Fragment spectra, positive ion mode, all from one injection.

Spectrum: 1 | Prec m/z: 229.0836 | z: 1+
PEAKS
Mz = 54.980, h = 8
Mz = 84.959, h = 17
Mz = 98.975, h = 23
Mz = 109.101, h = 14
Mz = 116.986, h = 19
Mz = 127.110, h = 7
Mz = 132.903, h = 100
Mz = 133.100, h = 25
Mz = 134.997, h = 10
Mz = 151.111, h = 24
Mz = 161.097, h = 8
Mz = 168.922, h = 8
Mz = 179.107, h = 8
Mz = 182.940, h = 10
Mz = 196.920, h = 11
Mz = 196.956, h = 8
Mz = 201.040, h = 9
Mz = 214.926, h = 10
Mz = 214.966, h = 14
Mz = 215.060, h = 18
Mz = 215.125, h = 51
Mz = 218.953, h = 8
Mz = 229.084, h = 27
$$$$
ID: The ion is C9H18KO4+. This ion alone may not settle the call. Retention 8.9 min.

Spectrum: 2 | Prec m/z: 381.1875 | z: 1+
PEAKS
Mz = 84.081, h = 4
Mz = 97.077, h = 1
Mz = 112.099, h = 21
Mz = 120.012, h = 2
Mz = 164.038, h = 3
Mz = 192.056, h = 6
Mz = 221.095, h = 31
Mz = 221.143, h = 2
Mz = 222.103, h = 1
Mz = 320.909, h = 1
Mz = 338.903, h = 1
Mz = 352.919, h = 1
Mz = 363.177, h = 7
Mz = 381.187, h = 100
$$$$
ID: Precursor loses H2O to 363.177. Candidate ion formulas, none certain: C16H33N2O4S2+ (score 0.20, explains 67%). Retention 8.9 min.

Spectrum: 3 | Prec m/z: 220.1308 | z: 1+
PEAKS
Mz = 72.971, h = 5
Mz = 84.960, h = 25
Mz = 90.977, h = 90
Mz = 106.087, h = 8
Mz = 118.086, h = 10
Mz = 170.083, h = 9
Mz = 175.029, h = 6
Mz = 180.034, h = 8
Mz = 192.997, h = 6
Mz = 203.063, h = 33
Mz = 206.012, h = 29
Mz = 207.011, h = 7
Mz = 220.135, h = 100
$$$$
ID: Unknown. Retention 9.2 min.

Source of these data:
Species named by the depositors: Mus musculus
Acquired on: Q Exactive HF
Project: Metabolomics Workbench ST001314 - GNPS Metabolomic Profiles of Pancreatic b-Cells and Islets Exposed to Arsenic, Islets (part-II)
Keywords: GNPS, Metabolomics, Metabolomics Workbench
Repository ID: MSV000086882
